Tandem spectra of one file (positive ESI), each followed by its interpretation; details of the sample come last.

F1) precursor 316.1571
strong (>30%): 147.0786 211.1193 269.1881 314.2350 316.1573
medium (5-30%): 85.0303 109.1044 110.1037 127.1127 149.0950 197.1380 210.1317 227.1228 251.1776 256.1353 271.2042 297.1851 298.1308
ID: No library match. No formula scored well. Neutral losses: C2H4O2 to 256.1353. By mass alone: 127.1127 C8H15O+. tR 272 s.

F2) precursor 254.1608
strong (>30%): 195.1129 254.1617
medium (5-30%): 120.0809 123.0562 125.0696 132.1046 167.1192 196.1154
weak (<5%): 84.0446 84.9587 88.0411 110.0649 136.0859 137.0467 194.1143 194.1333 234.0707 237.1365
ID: Likely formula C11H19N5O2 ([M+H]+, ion C11H20N5O2+). This scan alone may not settle the call. (p = 0.89). tR 23 s.
Annotated peaks: m/z 254.1617 C11H20N5O2+ (precursor); m/z 195.1129 C10H15N2O2+ (loss of CH5N3); m/z 137.0467 C5H5N4O+; m/z 123.0562 C6H7N2O+; m/z 120.0809 C8H10N+; m/z 84.0446 C4H6NO+
Chance of each structure for C11H19N5O2 [M+H]+: Verpacamide A, NC(N)=NCCCC1NC(=O)C2CCCN2C1=O: 41%; not listed: 59%

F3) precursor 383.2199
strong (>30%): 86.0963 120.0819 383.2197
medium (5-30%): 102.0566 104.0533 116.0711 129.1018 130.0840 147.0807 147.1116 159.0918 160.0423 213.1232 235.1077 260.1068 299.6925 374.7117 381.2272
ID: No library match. No formula scored well. By mass alone: 116.0711 C5H10NO2+, 86.0963 C5H12N+. Possible markers: 86.0963 (leucine or isoleucine immonium). tR 193 s.

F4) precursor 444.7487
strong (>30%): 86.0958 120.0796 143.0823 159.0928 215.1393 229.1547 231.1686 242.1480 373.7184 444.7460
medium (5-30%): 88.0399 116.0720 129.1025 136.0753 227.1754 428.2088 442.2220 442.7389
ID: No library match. No formula scored well. By mass alone: 88.0399 C3H6NO2+, 86.0958 C5H12N+. Possible markers: 86.0958 (leucine or isoleucine immonium). tR 189 s.

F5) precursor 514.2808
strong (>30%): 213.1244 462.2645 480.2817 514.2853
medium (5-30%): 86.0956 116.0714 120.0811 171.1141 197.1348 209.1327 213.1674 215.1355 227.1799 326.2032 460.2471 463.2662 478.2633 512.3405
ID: Tentative composition C26H44NO7S+. This scan alone may not settle the call. tR 219 s.

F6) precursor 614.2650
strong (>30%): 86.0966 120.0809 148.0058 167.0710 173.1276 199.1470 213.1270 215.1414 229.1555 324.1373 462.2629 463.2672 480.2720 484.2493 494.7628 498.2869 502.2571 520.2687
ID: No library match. No formula scored well. By mass alone: 120.0809 C8H10N+, 86.0966 C5H12N+. Possible markers: 120.0809 (phenylalanine immonium), 86.0966 (leucine or isoleucine immonium). tR 241 s.

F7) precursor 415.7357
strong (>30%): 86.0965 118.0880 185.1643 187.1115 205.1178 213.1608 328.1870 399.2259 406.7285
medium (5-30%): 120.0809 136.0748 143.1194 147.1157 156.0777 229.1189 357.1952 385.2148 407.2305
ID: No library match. No formula scored well. By mass alone: 120.0809 C8H10N+, 86.0965 C5H12N+. Possible markers: 120.0809 (phenylalanine immonium), 86.0965 (leucine or isoleucine immonium). tR 195 s.

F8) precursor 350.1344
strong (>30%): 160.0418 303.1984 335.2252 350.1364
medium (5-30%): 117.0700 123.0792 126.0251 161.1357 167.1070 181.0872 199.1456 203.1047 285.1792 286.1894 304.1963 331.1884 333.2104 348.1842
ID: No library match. No formula scored well. By mass alone: 117.0700 C9H9+. tR 253 s.

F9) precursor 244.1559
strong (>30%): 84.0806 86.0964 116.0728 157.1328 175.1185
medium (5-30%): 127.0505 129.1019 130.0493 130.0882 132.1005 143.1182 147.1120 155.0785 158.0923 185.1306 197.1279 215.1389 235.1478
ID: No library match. No formula scored well. By mass alone: 86.0964 C5H12N+, 84.0806 C5H10N+. Possible markers: 86.0964 (leucine or isoleucine immonium), 84.0806 (lysine or pipecolate immonium). tR 96 s.

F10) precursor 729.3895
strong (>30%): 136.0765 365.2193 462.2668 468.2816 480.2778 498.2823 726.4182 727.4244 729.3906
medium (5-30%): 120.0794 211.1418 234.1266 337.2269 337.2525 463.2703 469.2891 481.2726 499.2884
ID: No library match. No formula scored well. By mass alone: 136.0765 C8H10NO+. Possible markers: 136.0765 (tyrosine immonium). tR 219 s.

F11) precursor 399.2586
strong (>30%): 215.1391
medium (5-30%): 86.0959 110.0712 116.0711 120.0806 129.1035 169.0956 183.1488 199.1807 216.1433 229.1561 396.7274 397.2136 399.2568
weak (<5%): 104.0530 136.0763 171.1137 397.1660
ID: Likely formula C19H34N4O5 ([M+H]+, ion C19H35N4O5+). This scan alone may not settle the call. (p = 0.81). tR 153 s.
Annotated peaks: m/z 399.2568 C19H35N4O5+ (precursor); m/z 229.1561 C11H21N2O3+; m/z 215.1391 C10H19N2O3+; m/z 199.1807 C11H23N2O+; m/z 183.1488 C10H19N2O+; m/z 171.1137 C8H15N2O2+; m/z 136.0763 C8H10NO+; m/z 120.0806 C8H10N+; m/z 116.0711 C5H10NO2+; m/z 110.0712 C5H8N3+; m/z 86.0959 C5H12N+

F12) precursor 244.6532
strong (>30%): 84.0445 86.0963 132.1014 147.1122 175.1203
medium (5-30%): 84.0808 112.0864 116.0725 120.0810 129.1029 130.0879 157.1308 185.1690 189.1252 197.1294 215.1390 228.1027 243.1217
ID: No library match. No formula scored well. tR 98 s.

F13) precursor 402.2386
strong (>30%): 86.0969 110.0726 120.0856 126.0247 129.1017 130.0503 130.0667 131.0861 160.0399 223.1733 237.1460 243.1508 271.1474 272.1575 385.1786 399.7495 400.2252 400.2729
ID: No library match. No formula scored well. By mass alone: 131.0861 C10H11+, 130.0503 C5H8NO3+, 86.0969 C5H12N+. Possible markers: 86.0969 (leucine or isoleucine immonium). tR 251 s.

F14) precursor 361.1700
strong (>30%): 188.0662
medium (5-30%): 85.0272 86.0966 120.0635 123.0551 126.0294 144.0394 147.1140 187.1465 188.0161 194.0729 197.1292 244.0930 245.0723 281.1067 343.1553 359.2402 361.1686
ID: Tentative composition C14H25N4O7+. (p = 0.68). tR 68 s.
Annotated peaks: m/z 361.1686 C14H25N4O7+ (precursor); m/z 244.0930 C9H14N3O5+; m/z 197.1292 C10H17N2O2+; m/z 188.0662 C6H10N3O4+; m/z 144.0394 C4H6N3O3+; m/z 126.0294 C4H4N3O2+; m/z 123.0551 C6H7N2O+; m/z 86.0966 C5H12N+

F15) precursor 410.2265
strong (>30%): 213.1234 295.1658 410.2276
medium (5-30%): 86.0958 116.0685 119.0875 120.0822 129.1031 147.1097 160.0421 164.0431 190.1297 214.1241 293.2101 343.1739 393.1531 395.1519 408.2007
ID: Tentative composition C20H32N3O6+. This scan alone may not settle the call. (p = 0.72). tR 235 s.
Annotated peaks: m/z 410.2276 C20H32N3O6+ (precursor); m/z 343.1739 C15H25N3O6+•; m/z 295.1658 C15H23N2O4+; m/z 293.2101 C18H29O3+; m/z 213.1234 C10H17N2O3+; m/z 129.1031 C6H13N2O+; m/z 86.0958 C5H12N+
Chance of each structure for C20H31N3O6 [M+H]+: CC(C)(C)OC(=O)N1CCCC1C(=O)N1CCCC1C(=O)N1CCCC1C(=O)O: 24%; O=CN(O)CC(CC1CCCC1)C(=O)N1CCCC1C(=O)NC(=O)OC1CCC1: 7%; not listed: 69%

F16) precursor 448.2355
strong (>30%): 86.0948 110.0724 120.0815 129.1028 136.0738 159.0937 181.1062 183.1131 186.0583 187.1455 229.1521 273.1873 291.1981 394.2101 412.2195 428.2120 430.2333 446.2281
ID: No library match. No formula scored well. By mass alone: 129.1028 C6H13N2O+, 120.0815 C8H10N+. Possible markers: 120.0815 (phenylalanine immonium). tR 184 s.

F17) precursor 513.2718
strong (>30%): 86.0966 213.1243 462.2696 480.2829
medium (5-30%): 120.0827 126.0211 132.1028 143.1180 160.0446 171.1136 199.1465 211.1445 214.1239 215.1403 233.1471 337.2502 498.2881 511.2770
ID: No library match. No formula scored well. By mass alone: 132.1028 C6H14NO2+, 86.0966 C5H12N+. Possible markers: 86.0966 (leucine or isoleucine immonium). tR 221 s.

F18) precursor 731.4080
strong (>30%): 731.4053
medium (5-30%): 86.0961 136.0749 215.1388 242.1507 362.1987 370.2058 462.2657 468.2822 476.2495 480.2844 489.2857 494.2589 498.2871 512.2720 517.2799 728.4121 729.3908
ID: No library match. No formula scored well. By mass alone: 86.0961 C5H12N+. Possible markers: 86.0961 (leucine or isoleucine immonium). tR 224 s.

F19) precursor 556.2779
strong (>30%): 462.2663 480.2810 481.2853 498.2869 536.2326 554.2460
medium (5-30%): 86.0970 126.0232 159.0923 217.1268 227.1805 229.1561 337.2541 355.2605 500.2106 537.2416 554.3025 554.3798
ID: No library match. No formula scored well. By mass alone: 86.0970 C5H12N+. Possible markers: 86.0970 (leucine or isoleucine immonium). tR 235 s.

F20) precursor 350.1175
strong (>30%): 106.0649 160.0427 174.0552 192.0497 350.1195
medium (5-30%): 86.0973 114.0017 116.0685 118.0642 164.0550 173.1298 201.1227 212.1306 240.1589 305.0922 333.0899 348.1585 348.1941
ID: Likely Ampicillin, CC1(C)SC2C(NC(=O)C(N)c3ccccc3)C(=O)N2C1C(=O)O or a close isomer (C16H19N3O4S, [M+H]+). (p = 0.79). tR 132 s.
Annotated peaks: m/z 350.1195 C16H20N3O4S+ (precursor); m/z 333.0899 C16H17N2O4S+ (loss of NH3); m/z 212.1306 C14H16N2+•; m/z 174.0552 C10H8NO2+; m/z 160.0427 C6H10NO2S+; m/z 118.0642 C8H8N+; m/z 114.0017 C4H4NOS+; m/z 106.0649 C7H8N+; m/z 86.0973 C5H12N+
Chance of each structure for C16H19N3O4S [M+H]+: Ampicillin, CC1(C)SC2C(NC(=O)C(N)c3ccccc3)C(=O)N2C1C(=O)O: 25%; not listed: 75%

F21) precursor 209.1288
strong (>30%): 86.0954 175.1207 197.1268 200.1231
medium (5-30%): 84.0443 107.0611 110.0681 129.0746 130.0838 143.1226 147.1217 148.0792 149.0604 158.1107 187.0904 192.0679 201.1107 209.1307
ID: Tentative composition C11H17N2O2+. This ion alone may not settle the call. Some main peaks are unassigned, so the spectrum may be mixed. tR 59 s.

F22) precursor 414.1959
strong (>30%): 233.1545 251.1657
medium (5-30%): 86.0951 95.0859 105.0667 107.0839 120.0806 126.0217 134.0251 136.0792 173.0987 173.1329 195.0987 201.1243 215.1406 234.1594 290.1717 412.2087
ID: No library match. No formula scored well. By mass alone: 173.1329 C13H17+, 120.0806 C8H10N+, 95.0859 C7H11+. tR 250 s.

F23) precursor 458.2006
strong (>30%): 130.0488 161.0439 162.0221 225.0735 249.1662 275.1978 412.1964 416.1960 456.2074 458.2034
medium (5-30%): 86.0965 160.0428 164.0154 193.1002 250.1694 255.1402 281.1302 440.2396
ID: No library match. No formula scored well. Neutral losses: CH2O2 to 412.1964. By mass alone: 86.0965 C5H12N+. Possible markers: 86.0965 (leucine or isoleucine immonium). tR 253 s.

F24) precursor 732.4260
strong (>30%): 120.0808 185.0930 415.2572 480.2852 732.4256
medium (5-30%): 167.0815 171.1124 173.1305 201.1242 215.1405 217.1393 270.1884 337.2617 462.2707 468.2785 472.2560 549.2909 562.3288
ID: Likely formula C36H57N7O9 ([M+H]+, ion C36H58N7O9+). This scan alone may not settle the call. (p = 0.79). tR 233 s.
Annotated peaks: m/z 732.4256 C36H58N7O9+ (precursor); m/z 562.3288 C33H44N3O5+; m/z 549.2909 C27H41N4O8+; m/z 480.2852 C28H38N3O4+; m/z 270.1884 C7H24N7O4+; m/z 217.1393 C7H17N6O2+; m/z 215.1405 C10H19N2O3+; m/z 201.1242 C9H17N2O3+; m/z 185.0930 C8H13N2O3+; m/z 171.1124 C8H15N2O2+; m/z 167.0815 C8H11N2O2+; m/z 120.0808 C8H10N+

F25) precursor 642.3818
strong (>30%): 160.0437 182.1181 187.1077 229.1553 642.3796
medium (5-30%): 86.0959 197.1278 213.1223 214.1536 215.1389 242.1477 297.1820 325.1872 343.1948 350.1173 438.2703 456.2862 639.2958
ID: Likely formula C29H51N7O9 ([M+H]+, ion C29H52N7O9+). This scan alone may not settle the call. (p = 0.86). tR 179 s.
Annotated peaks: m/z 642.3796 C29H52N7O9+ (precursor); m/z 456.2862 C26H38N3O4+; m/z 242.1477 C9H18N6O2+•; m/z 229.1553 C11H21N2O3+; m/z 215.1389 C10H19N2O3+; m/z 197.1278 C10H17N2O2+; m/z 187.1077 C8H15N2O3+; m/z 182.1181 C10H16NO2+; m/z 86.0959 C5H12N+

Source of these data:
Organism: Mus musculus
Acquired on: maXis
Preparation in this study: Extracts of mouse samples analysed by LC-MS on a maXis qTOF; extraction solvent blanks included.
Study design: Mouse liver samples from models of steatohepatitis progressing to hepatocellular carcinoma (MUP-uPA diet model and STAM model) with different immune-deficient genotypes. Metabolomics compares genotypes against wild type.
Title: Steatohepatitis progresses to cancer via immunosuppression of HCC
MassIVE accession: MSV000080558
